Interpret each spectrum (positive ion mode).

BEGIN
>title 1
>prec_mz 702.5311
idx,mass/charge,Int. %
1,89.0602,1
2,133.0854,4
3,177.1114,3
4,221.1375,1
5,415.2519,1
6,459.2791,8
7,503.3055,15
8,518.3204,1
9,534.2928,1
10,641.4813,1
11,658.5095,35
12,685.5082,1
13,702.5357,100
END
Formula candidates: C39H76NO7S+, score 0.13. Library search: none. Retention 1.8 min.

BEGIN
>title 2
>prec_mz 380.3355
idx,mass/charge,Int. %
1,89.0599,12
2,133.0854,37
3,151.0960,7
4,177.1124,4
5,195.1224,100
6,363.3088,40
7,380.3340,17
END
Neutral losses: NH3 to 363.3088. [M+NH4]+ of C20H42O5; probably 3,6,9,12-Tetraoxatetracosan-1-ol, CCCCCCCCCCCCOCCOCCOCCOCCO or a near isomer. Estimated probability 0.79. Retention 1.8 min.
Possible structures for C20H42O5 [M+NH4]+ (probability): 79% 3,6,9,12-Tetraoxatetracosan-1-ol, CCCCCCCCCCCCOCCOCCOCCOCCO; 4% 2-[2-[2-[2-(3-methylundecoxy)ethoxy]ethoxy]ethoxy]ethanol, CCCCCCCCC(C)CCOCCOCCOCCOCCO; 17% not listed

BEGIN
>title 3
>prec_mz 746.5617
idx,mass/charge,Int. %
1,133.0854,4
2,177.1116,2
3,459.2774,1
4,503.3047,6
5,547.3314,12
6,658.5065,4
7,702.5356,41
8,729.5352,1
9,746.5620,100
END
Best ion formula, uncertain: C37H80NO13+. This spectrum alone may not be enough to confirm it. Retention 1.8 min.

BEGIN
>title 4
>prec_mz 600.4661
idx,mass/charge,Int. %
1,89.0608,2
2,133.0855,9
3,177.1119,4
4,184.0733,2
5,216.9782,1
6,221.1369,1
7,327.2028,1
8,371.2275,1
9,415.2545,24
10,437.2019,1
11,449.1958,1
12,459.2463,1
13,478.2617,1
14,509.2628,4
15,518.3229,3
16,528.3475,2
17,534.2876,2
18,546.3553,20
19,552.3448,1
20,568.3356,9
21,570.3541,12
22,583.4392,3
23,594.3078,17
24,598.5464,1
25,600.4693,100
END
Neutral losses: NH3 to 583.4392. [M+NH4]+ of C30H62O10; a weak lead is Polidocanol, CCCCCCCCCCCCOCCOCCOCCOCCOCCOCCOCCOCCOCCO or something close to it. Retention 1.6 min.

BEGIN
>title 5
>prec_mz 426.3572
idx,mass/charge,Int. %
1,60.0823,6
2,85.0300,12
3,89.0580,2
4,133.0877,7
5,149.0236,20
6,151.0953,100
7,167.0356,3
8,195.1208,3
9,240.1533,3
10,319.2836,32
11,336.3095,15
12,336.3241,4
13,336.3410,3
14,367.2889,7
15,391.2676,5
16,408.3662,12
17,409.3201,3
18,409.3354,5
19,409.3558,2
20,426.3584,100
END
Best ion formula, uncertain: C25H48NO4+. This spectrum alone may not be enough to confirm it. Estimated probability 0.55. Retention 1.9 min.

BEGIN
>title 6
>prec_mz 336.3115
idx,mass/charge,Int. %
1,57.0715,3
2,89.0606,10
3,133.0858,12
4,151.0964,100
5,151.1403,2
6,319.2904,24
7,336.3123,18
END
[M+NH4]+ of C18H38O4; a weak lead is Triethylene Glycol Monododecyl Ether, CCCCCCCCCCCCOCCOCCOCCO or something close to it. A better scan would help confirm this. Estimated probability 0.57. Retention 1.9 min.
Possible structures for C18H38O4 [M+NH4]+ (probability): 43% Triethylene Glycol Monododecyl Ether, CCCCCCCCCCCCOCCOCCOCCO; 57% not listed

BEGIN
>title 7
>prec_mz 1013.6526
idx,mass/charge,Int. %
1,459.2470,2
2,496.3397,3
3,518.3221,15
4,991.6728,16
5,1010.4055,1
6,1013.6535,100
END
Best ion formula, uncertain: C48H100N2NaO14P2+. Estimated probability 0.75. Retention 1.7 min.

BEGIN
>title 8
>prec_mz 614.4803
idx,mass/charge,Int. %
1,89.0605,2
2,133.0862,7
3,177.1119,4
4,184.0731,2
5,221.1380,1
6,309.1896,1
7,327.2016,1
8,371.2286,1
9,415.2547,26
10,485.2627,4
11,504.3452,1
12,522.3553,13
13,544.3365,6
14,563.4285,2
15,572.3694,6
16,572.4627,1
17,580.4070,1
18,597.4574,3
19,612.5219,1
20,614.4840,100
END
Neutral losses: NH3 to 597.4574. Main product ions: 597.4574 C31H65O10+, 415.2547 C18H39O10+, 371.2286 C16H35O9+, 177.1119 C8H17O4+, 133.0862 C6H13O3+, 89.0605 C4H9O2+. Best ion formula, uncertain: C31H68NO10+. Estimated probability 0.58. Retention 1.9 min.
Possible structures for C31H64O10 [M+NH4]+ (probability): 7% CCCCCCCCCCCC(C)OCCOCCOCCOCCOCCOCCOCCOCCOCCO (in silico); 6% CCCCCCCCCCCCCOCCOCCOCCOCCOCCOCCOCCOCCOCCO; 4% CCCCCCCC(CCCCC)OCCOCCOCCOCCOCCOCCOCCOCCOCCO; 83% not listed

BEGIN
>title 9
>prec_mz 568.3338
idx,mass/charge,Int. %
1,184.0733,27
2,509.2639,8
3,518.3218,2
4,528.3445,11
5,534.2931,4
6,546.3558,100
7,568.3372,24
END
The ion is C28H52NNaO7P+. This ion alone may not settle the call. Some main peaks are unassigned, so the spectrum may be mixed. Retention 1.6 min.

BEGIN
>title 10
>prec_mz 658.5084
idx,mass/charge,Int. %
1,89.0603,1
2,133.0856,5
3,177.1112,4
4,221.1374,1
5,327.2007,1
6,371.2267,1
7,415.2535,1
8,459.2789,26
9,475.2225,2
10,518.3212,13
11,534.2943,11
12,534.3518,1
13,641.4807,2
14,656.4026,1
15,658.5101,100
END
Best ion formula, uncertain: C33H72NO11+. Estimated probability 0.71. Retention 1.8 min.
Possible structures for C33H68O11 [M+NH4]+ (probability): 28% CCCCCCCCCCCC(C)OCCOCCOCCOCCOCCOCCOCCOCCOCCOCCO; 10% C13-Alcohol-10-ethoxylate, CCCCCCCCCCCCCOCCOCCOCCOCCOCCOCCOCCOCCOCCOCCO; 62% not listed

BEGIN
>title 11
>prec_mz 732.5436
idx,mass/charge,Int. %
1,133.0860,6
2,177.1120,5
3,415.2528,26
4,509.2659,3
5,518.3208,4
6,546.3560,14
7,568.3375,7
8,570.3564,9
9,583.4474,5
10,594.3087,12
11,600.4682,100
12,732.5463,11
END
Best ion formula, uncertain: C36H78NO13+. A better scan would help confirm this. Retention 1.6 min.

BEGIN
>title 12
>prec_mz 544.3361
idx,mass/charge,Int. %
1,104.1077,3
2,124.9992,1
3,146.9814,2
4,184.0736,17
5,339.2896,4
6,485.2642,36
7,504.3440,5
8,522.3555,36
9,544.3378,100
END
Neutral losses: C3H9N to 485.2642. Peaks explained: 485.2642 C23H43NaO7P+, 339.2896 C21H39O3+, 146.9814 C2H5NaO4P+, 104.1077 C5H14NO+. Ion C26H52NNaO7P+, likely [M+Na]+ of C26H52NO7P; structure open. Class: Glycerophospholipids. Estimated probability 0.99. Retention 1.9 min.

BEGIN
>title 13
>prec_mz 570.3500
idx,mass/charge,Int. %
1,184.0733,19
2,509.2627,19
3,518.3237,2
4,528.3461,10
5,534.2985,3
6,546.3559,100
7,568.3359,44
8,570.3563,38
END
Main product ions: 528.3461 C28H51NO6P+, 184.0733 C5H15NO4P+. Best ion formula, uncertain: C30H53NO7P+. Retention 1.6 min.

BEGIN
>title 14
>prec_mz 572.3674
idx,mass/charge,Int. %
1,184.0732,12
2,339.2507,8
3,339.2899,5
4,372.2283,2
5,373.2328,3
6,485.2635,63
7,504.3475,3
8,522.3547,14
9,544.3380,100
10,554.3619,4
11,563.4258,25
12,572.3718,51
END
Neutral losses: C2H4 to 544.3380. Ion C30H55NO7P+, likely [M+H]+ of C30H54NO7P; structure open. A better scan would help confirm this. Estimated probability 0.77. Retention 1.9 min.

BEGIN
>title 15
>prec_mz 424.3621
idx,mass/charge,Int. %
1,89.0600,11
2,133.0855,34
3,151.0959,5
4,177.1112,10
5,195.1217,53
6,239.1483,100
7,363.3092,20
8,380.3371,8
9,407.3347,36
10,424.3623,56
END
Neutral losses: NH3 to 407.3347. [M+NH4]+ of C22H46O6; probably Laureth-5, CCCCCCCCCCCCOCCOCCOCCOCCOCCO or a near isomer. Estimated probability 0.77. Retention 1.8 min.
Possible structures for C22H46O6 [M+NH4]+ (probability): 77% Laureth-5, CCCCCCCCCCCCOCCOCCOCCOCCOCCO; 4% CCCCCCCCCCC(C)OCCOCCOCCOCCOCCO; 19% not listed

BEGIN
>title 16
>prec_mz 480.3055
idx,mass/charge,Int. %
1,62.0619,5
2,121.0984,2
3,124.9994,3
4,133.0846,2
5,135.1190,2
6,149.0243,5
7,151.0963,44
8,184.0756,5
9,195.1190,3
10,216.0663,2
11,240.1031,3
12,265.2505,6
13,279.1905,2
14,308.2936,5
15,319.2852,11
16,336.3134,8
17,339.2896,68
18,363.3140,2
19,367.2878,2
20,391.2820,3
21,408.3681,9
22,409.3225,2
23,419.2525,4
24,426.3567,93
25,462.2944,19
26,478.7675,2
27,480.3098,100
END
Neutral losses: H2O to 462.2944, C2H8NO4P to 339.2896. The ion is C23H47NO7P+. Estimated probability 0.95. Retention 1.9 min.

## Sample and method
Source: Homo sapiens
Material: plasma
Study: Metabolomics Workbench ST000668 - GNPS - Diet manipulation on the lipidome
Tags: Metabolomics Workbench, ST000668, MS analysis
